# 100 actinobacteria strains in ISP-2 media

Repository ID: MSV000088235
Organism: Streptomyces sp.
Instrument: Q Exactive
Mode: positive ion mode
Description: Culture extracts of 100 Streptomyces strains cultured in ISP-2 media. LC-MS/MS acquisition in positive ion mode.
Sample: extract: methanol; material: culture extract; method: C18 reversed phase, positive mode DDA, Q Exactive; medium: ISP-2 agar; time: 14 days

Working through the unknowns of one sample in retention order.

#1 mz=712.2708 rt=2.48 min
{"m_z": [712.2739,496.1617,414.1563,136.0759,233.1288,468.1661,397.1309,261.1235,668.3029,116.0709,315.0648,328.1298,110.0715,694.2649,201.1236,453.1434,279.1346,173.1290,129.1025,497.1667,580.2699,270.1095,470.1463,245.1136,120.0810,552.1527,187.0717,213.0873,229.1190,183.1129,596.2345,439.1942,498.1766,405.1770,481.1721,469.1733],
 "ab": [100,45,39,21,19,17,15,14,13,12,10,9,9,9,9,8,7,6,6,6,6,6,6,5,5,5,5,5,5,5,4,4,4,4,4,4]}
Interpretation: By mass alone: 173.1290 C8H17N2O2+, 136.0759 C8H10NO+, 129.1025 C6H13N2O+, 120.0810 C8H10N+, 116.0709 C5H10NO2+, 110.0715 C5H8N3+. Possible markers: 136.0759 (tyrosine immonium), 110.0715 (histidine immonium).

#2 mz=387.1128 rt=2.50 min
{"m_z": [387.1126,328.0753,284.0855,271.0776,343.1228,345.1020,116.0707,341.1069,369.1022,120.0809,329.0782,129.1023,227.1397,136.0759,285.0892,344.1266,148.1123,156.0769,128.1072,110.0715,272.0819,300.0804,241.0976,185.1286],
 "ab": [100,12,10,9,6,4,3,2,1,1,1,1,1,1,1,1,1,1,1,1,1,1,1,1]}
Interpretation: Mass differences fit H2O to 369.1022, C2H2O to 345.1020, CO2 to 343.1228, CH2O2 to 341.1069. By mass alone: 156.0769 C6H10N3O2+, 148.1123 C10H14N+, 136.0759 C8H10NO+, 129.1023 C6H13N2O+, 128.1072 C7H14NO+, 120.0809 C8H10N+, 116.0707 C5H10NO2+, 110.0715 C5H8N3+. Formula candidates: C18H19N4O4S+ (score 0.39, explains 90%).

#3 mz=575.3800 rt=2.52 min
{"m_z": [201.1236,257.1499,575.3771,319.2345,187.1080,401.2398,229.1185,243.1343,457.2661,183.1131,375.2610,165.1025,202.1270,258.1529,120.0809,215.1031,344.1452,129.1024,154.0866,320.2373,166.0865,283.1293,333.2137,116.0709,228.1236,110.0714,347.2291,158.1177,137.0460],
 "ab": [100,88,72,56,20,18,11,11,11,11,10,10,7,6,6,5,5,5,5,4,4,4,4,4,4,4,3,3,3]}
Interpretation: By mass alone: 165.1025 C9H13N2O+, 120.0809 C8H10N+. Formula candidates: C31H51N4O6+ (score 0.15, explains 86%).

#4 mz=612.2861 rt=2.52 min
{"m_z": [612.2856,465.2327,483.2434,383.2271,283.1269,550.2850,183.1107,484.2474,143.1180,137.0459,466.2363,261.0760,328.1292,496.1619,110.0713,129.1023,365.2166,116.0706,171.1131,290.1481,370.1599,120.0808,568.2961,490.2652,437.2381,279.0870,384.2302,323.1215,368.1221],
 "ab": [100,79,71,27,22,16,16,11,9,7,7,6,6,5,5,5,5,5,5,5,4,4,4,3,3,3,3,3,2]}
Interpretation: Mass differences fit C5H7NO3 to 483.2434. By mass alone: 171.1131 C8H15N2O2+, 143.1180 C7H15N2O+, 137.0459 C5H5N4O+, 129.1023 C6H13N2O+, 116.0706 C5H10NO2+, 110.0713 C5H8N3+.

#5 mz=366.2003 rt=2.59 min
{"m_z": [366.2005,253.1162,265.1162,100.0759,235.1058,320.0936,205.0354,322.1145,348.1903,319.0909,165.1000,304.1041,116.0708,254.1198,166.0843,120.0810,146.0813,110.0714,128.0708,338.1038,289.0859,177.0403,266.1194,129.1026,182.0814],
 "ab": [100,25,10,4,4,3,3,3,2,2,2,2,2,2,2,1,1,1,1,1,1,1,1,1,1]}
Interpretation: By mass alone: 146.0813 C6H12NO3+, 120.0810 C8H10N+, 116.0708 C5H10NO2+, 100.0759 C5H10NO+. Formula candidates: C16H29N3NaO5+ (score 0.15, explains 71%).

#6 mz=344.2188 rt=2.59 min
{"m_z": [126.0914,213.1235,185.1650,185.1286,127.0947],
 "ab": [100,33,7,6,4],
 "ion": ["C7H12NO+","C10H17N2O3+","C10H21N2O+","C9H17N2O2+",""]}
Interpretation: Tentative composition C16H30N3O5+. (p = 0.68)

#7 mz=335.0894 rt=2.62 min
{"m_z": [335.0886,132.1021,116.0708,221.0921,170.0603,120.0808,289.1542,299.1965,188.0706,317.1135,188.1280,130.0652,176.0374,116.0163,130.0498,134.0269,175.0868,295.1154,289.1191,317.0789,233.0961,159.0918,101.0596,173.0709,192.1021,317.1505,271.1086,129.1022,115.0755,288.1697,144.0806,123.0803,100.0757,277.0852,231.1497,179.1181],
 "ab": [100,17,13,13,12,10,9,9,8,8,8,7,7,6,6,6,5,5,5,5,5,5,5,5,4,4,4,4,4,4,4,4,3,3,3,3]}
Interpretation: Mass differences fit H2O to 317.0789. By mass alone: 159.0918 C10H11N2+, 144.0806 C10H10N+, 132.1021 C6H14NO2+, 130.0652 C9H8N+, 130.0498 C5H8NO3+, 129.1022 C6H13N2O+, 123.0803 C8H11O+, 120.0808 C8H10N+, 116.0708 C5H10NO2+, 115.0755 C6H11O2+, 101.0596 C5H9O2+, 100.0757 C5H10NO+. Possible markers: 159.0918 (tryptophan immonium), 130.0652 (indole methylene), 120.0808 (phenylalanine immonium).

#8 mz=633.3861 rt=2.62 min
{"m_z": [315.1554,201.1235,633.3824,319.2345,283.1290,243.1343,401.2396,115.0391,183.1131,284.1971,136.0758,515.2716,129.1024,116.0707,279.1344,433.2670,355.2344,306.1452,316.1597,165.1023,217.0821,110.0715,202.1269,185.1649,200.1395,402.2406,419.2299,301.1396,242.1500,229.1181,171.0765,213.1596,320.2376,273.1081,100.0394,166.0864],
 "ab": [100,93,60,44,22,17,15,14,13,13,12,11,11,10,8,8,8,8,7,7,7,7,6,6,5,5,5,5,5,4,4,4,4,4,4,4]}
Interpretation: By mass alone: 165.1023 C9H13N2O+, 136.0758 C8H10NO+, 129.1024 C6H13N2O+, 116.0707 C5H10NO2+, 115.0391 C5H7O3+, 110.0715 C5H8N3+. Formula candidates: C33H53N4O8+ (score 0.49, explains 96%).

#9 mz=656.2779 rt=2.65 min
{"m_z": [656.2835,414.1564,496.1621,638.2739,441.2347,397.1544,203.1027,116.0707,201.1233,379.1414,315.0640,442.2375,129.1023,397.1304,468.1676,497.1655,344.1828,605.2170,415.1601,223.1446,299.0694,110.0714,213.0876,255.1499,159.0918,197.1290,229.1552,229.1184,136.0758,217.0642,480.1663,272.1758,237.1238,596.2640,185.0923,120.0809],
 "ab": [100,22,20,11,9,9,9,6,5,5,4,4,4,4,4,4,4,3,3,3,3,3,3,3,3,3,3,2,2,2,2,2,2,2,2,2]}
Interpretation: By mass alone: 159.0918 C10H11N2+, 136.0758 C8H10NO+, 129.1023 C6H13N2O+, 120.0809 C8H10N+, 116.0707 C5H10NO2+, 110.0714 C5H8N3+.

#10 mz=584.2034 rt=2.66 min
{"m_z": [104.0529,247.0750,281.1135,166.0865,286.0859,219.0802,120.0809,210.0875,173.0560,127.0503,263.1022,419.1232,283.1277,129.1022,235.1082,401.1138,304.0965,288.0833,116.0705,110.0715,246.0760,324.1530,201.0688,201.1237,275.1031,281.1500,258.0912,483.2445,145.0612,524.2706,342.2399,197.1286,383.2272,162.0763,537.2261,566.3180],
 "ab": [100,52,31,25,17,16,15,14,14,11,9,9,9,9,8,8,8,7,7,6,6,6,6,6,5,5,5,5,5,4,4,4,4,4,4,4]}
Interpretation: By mass alone: 173.0560 C6H9N2O4+, 166.0865 C9H12NO2+, 129.1022 C6H13N2O+, 127.0503 C5H7N2O2+, 120.0809 C8H10N+, 116.0705 C5H10NO2+, 110.0715 C5H8N3+.

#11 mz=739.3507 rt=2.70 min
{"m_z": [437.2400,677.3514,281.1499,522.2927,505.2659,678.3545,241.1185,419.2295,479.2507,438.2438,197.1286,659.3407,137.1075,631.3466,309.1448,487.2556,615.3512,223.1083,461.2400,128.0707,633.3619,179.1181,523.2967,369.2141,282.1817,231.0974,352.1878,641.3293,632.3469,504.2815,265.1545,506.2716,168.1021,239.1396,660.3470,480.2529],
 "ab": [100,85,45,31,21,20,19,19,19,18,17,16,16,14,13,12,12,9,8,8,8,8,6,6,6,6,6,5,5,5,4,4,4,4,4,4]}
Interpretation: By mass alone: 137.1075 C8H13N2+, 128.0707 C6H10NO2+.

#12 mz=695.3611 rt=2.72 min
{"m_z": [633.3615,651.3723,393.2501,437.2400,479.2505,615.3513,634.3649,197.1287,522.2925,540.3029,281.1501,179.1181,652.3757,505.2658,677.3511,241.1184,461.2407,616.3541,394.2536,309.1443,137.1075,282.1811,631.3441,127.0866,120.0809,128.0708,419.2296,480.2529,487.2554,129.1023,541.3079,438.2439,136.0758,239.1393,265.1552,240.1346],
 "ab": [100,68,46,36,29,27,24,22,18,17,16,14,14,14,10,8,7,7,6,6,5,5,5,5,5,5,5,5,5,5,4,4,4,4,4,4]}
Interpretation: Mass differences fit H2O to 677.3511, CO2 to 651.3723. By mass alone: 137.1075 C8H13N2+.

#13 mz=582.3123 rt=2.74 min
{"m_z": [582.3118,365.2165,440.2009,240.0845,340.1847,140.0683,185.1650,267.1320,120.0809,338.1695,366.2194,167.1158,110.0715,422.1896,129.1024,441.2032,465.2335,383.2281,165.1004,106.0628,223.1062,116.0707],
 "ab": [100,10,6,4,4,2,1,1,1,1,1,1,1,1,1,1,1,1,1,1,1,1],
 "ion": ["C25H45N5NaO9+ precursor","","C18H31N3NaO8+","C9H15NNaO5+","C14H27N3NaO5+","C5H11NNaO2+","C10H21N2O+","C11H20N2NaO4+","C8H10N+","C14H25N3NaO5+","","C7H16N2NaO+","C5H8N3+","","C6H13N2O+","","","","C7H14N2NaO+","C5H9NNa+","C9H16N2NaO3+","C5H10NO2+"]}
Interpretation: C25H45N5NaO9+; most likely C25H45N5O9 as [M+Na]+. No structure assigned. Another ion of the same compound would help confirm this. (p = 0.86)

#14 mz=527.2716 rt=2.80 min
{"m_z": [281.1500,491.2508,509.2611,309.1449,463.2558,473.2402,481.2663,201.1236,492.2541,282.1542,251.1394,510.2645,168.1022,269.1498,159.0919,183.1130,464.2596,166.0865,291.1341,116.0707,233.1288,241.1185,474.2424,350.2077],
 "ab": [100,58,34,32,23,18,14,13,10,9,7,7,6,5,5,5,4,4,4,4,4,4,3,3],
 "ion": ["C14H21N2O4+","C24H35N4O7+ (loss of 2 H2O)","C24H37N4O8+ (loss of H2O)","C15H21N2O5+","C23H35N4O6+ (loss of CH2O2 + H2O)","C24H33N4O6+ (loss of 3 H2O)","C23H37N4O7+ (loss of CH2O2)","C9H17N2O3+","","","C13H19N2O3+","","C9H14NO2+","C13H21N2O4+","C10H11N2+","C9H15N2O2+","","C9H12NO2+","C15H19N2O4+","","","","",""]}
Interpretation: Tentative composition C24H39N4O9+. Another ion of the same compound would help confirm this. (p = 0.68)

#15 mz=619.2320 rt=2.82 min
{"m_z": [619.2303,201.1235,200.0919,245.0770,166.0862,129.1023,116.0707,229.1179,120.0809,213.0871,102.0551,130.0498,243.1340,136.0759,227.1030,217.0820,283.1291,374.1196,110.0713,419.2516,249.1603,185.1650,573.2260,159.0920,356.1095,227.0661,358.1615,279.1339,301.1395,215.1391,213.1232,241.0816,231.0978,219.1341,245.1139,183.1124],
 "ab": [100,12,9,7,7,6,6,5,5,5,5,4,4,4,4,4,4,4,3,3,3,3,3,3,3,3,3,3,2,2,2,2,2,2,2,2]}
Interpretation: Mass differences fit CH2O2 to 573.2260. By mass alone: 159.0920 C10H11N2+, 136.0759 C8H10NO+, 130.0498 C5H8NO3+, 129.1023 C6H13N2O+, 120.0809 C8H10N+, 116.0707 C5H10NO2+, 110.0713 C5H8N3+, 102.0551 C4H8NO2+. Possible markers: 159.0920 (tryptophan immonium), 136.0759 (tyrosine immonium), 120.0809 (phenylalanine immonium). Formula candidates: C30H39N2O10S+ (score 0.13, explains 96%).

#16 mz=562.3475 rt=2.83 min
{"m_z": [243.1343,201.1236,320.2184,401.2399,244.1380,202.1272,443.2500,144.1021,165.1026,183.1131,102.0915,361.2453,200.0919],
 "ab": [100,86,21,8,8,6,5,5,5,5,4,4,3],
 "ion": ["C11H19N2O4+","C9H17N2O3+ (*CC(=O)NCCCCCN(O)C(C)=O)","C14H30N3O5+","C18H33N4O6+ (*CC(=O)NCCCCCN(O)C(=O)CCC(=O)NCCCCCN(O)C(C)=O)","","","C20H35N4O7+","C7H14NO2+ (*CCCCCN(O)C(C)=O)","C9H13N2O+","C9H15N2O2+","C5H12NO+","C16H33N4O5+ (*NCCCCCN(O)C(=O)CCC(=O)NCCCCCN(O)C(C)=O)",""]}
Interpretation: Likely CC(=O)N(O)CCCCCNC(=O)CCC(=O)N(O)CCCCCNC(=O)CCC(=O)N(O)CCCCCO (C25H47N5O9, [M+H]+). Class: Fatty Acyls. (p = 0.74).
Candidates for C25H47N5O9 [M+H]+, with the chance of each: CC(=O)N(O)CCCCCNC(=O)CCC(=O)N(O)CCCCCNC(=O)CCC(=O)N(O)CCCCCO (0.74) | other (0.26)
